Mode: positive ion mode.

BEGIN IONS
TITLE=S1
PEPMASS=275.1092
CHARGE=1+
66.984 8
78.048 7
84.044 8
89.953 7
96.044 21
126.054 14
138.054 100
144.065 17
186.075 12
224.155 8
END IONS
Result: Tentative composition C10H20NaO7+. This scan alone may not settle the call. Some main peaks are unassigned, so the spectrum may be mixed. RT = 3.2 min Energy setting: 35.

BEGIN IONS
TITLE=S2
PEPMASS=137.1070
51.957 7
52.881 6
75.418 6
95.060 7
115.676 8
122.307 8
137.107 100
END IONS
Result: Composition C8H13N2+; not identified further. This scan alone may not settle the call. RT = 3.3 min Energy setting: 35.

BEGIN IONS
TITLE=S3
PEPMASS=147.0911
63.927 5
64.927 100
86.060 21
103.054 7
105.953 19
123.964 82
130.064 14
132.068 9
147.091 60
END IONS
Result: Reads as inorganic or metal-containing ion. The spectrum may be mixed. RT = 3.3 min Energy setting: 35.

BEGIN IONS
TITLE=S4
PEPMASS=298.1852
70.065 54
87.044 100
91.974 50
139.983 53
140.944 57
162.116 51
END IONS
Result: Composition C12H28NO7+; not identified further. This scan alone may not settle the call. RT = 3.3 min Energy setting: 35.
Assigned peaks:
87.044 = C4H7O2+

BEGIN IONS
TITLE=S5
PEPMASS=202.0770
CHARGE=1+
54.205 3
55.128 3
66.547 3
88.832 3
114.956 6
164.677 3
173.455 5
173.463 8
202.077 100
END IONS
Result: Reads as inorganic or metal-containing ion. This scan alone may not settle the call. RT = 3.3 min Energy setting: 35.

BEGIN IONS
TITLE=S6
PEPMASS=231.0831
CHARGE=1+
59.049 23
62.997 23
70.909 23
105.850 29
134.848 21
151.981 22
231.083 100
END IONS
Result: Composition C8H16NaO6+; not identified further. Another ion of the same compound would help confirm this. RT = 3.3 min Energy setting: 35.

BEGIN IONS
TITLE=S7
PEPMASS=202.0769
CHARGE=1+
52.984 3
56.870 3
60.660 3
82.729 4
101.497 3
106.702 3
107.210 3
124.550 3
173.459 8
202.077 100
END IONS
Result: Reads as inorganic or metal-containing ion. This scan alone may not settle the call. RT = 3.3 min Energy setting: 35.

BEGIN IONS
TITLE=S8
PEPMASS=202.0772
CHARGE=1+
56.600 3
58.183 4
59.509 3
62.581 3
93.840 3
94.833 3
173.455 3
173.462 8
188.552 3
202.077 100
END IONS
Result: Reads as inorganic or metal-containing ion. This scan alone may not settle the call. RT = 3.4 min Energy setting: 35.

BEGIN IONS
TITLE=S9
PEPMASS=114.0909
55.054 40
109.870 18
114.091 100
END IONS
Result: Composition C6H12NO+; not identified further. This scan alone may not settle the call. The spectrum may be mixed. RT = 3.5 min Energy setting: 35.
Assigned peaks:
55.054 = C4H7+ loss of C2H5NO
114.091 = precursor

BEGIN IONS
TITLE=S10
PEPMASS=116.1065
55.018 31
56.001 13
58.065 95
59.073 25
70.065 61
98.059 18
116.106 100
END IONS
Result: Likely Acetonyltrimethylammonium, CC(=O)C[N+](C)(C)C (C6H14NO, [M]+). The spectrum may be mixed. RT = 3.5 min Energy setting: 35.
Chance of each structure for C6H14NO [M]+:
Acetonyltrimethylammonium, CC(=O)C[N+](C)(C)C: 72%
something else: 28%
Assigned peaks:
55.018 = C3H3O+ loss of C3H11N
58.065 = C3H8N+ dimethyliminium
70.065 = C4H8N+ loss of C2H6O
116.106 = precursor

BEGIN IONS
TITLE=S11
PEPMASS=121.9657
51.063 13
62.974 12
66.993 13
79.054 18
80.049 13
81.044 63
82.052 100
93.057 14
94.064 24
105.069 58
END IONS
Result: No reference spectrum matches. Formula: undetermined. The spectrum may be mixed. RT = 3.5 min Energy setting: 35.

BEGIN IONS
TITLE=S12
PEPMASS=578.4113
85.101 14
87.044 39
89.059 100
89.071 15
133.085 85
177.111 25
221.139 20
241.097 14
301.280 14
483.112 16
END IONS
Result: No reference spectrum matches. Formula: undetermined. The spectrum may be mixed. RT = 3.5 min Energy setting: 35.

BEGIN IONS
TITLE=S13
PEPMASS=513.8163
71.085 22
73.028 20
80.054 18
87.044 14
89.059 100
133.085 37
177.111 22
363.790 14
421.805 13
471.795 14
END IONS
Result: Reads as inorganic or metal-containing ion. This scan alone may not settle the call. The spectrum may be mixed. RT = 3.6 min Energy setting: 35.

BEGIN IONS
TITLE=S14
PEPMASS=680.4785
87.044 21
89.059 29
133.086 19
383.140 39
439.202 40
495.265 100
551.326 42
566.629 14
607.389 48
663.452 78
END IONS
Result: Composition C42H67NO4P+; not identified further. The spectrum may be mixed. RT = 3.6 min Energy setting: 35.

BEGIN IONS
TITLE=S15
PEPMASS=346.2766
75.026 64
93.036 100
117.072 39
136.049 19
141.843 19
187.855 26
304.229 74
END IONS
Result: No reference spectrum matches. Tentative formulas, best first: C19H40NO2S+ (score 0.14, explains 70%). Neutral losses: C3H6 to 304.229. RT = 3.7 min Energy setting: 35.

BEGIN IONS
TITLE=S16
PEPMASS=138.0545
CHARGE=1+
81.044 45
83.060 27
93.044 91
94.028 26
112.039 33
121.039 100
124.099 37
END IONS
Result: Tentative composition C7H8NO2+. This scan alone may not settle the call. Some main peaks are unassigned, so the spectrum may be mixed. The spectrum may be mixed. RT = 3.7 min Energy setting: 35.

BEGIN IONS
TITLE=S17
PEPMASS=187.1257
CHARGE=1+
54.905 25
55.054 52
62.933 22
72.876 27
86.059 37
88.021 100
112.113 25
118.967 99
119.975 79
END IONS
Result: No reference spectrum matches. Formula: undetermined. The spectrum may be mixed. RT = 3.7 min Energy setting: 35.

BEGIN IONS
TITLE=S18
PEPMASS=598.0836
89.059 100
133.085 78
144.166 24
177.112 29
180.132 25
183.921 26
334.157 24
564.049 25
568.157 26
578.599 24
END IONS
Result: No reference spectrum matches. Formula: undetermined. The spectrum may be mixed. RT = 3.7 min Energy setting: 35.

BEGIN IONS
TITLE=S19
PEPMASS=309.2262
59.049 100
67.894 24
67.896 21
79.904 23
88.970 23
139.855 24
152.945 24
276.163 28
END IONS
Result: Tentative composition C15H33O6+. This scan alone may not settle the call. Some main peaks are unassigned, so the spectrum may be mixed. RT = 3.8 min Energy setting: 35.

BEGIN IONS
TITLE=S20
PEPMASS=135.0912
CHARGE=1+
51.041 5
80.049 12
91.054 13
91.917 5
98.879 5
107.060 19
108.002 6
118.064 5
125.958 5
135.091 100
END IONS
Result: Composition C8H11N2+; not identified further. This scan alone may not settle the call. RT = 3.8 min Energy setting: 35.
Assigned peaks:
80.049 = C5H6N+ loss of C3H5N
91.054 = C7H7+ loss of CH4N2
107.060 = C6H7N2+ loss of C2H4
118.064 = C8H8N+ loss of NH3
135.091 = precursor

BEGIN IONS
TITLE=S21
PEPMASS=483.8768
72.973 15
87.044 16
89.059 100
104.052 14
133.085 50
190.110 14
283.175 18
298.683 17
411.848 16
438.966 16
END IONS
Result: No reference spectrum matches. Formula: undetermined. The spectrum may be mixed. RT = 3.8 min Energy setting: 35.

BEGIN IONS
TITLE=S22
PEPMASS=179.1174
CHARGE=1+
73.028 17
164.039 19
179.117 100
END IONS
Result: Tentative composition C10H15N2O+. This scan alone may not settle the call. RT = 3.8 min Energy setting: 35.

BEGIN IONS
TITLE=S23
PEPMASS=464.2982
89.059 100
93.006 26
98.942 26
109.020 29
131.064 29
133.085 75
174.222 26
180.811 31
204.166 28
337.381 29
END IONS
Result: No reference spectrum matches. Formula: undetermined. The spectrum may be mixed. RT = 3.8 min Energy setting: 35.

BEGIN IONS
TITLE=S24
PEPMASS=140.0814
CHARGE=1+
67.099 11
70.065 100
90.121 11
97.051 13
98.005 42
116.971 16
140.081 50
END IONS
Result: Likely formula C6H9N3O ([M+H]+, ion C6H10N3O+). The spectrum may be mixed. RT = 3.8 min Energy setting: 35.
Assigned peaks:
70.065 = C4H8N+ loss of C2H2N2O
140.081 = precursor

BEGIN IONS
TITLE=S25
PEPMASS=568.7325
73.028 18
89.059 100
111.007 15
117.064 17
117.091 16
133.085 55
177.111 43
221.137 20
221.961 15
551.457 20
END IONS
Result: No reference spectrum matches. Formula: undetermined. The spectrum may be mixed. RT = 3.8 min Energy setting: 35.

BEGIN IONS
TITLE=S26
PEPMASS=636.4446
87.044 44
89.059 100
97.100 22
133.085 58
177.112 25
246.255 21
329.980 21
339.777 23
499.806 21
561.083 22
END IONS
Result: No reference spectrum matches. Tentative formulas, best first: C36H62NO8+ (score 0.60, explains 45%). Assuming C36H62NO8+: assigned ions: 97.100 C7H13+, 87.044 C4H7O2+. The spectrum may be mixed. RT = 3.8 min Energy setting: 35.

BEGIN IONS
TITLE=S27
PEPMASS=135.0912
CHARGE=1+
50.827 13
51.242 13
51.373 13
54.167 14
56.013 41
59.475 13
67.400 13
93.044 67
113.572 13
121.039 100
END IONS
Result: Composition C8H11N2+; not identified further. This scan alone may not settle the call. Some main peaks are unassigned, so the spectrum may be mixed. RT = 3.8 min Energy setting: 35.

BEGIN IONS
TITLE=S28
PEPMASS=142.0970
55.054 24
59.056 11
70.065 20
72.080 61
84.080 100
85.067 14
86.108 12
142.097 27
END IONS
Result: Likely formula C6H11N3O ([M+H]+, ion C6H12N3O+). The spectrum may be mixed. RT = 3.8 min Energy setting: 35.
Chance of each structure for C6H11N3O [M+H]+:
2-amino-4-propan-2-yl-1,4-dihydroimidazol-5-one, CC(C)C1N=C(N)NC1=O: 4%
2-amino-4-propyl-1,4-dihydroimidazol-5-one, CCCC1N=C(N)NC1=O: 3%
4-amino-5-ethyl-5-methyl-1H-imidazol-2-one, CCC1(C)NC(=O)N=C1N: 3%
2-amino-4-ethyl-4-methyl-1H-imidazol-5-one, CCC1(C)N=C(N)NC1=O: 3%
something else: 87%
Assigned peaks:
55.054 = C4H7+ loss of C2H5N3O
70.065 = C4H8N+ loss of C2H4N2O
72.080 = C4H10N+ loss of C2H2N2O
84.080 = C5H10N+ loss of CH2N2O
142.097 = precursor

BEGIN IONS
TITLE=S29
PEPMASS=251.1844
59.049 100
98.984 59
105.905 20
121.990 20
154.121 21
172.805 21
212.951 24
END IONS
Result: Tentative composition C12H27O5+. This scan alone may not settle the call. Some main peaks are unassigned, so the spectrum may be mixed. RT = 3.9 min Energy setting: 35.

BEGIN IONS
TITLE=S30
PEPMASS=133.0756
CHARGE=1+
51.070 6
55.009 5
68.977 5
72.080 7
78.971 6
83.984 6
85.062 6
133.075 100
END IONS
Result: Composition C8H9N2+; not identified further. This scan alone may not settle the call. RT = 3.9 min Energy setting: 35.

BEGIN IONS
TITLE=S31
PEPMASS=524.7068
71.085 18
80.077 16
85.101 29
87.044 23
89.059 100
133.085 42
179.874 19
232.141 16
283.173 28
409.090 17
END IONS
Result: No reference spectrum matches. Formula: undetermined. The spectrum may be mixed. RT = 3.9 min Energy setting: 35.

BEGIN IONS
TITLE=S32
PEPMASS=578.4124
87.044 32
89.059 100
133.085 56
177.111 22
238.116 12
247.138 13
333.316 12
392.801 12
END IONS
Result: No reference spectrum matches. Formula: undetermined. The spectrum may be mixed. RT = 3.9 min Energy setting: 35.

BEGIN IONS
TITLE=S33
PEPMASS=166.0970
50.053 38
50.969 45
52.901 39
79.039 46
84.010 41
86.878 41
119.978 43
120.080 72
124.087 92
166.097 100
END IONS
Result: Composition C8H12N3O+; not identified further. This scan alone may not settle the call. The spectrum may be mixed. RT = 4.0 min Energy setting: 35.

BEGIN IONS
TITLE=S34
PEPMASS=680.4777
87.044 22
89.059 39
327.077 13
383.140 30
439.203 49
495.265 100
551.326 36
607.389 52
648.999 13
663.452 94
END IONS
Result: Likely formula C42H63O4P ([M+NH4]+, ion C42H67NO4P+). RT = 4.0 min Energy setting: 35.

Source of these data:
Source: Homo sapiens
MS platform: Obitrap ID-X Tribrid
Method: HILIC, positive ESI, metabolomics
Clinical group: deceased body donor
Material: tibial bone
Decomposition stage: Skeletonised
Time: 219 days post-mortem
Data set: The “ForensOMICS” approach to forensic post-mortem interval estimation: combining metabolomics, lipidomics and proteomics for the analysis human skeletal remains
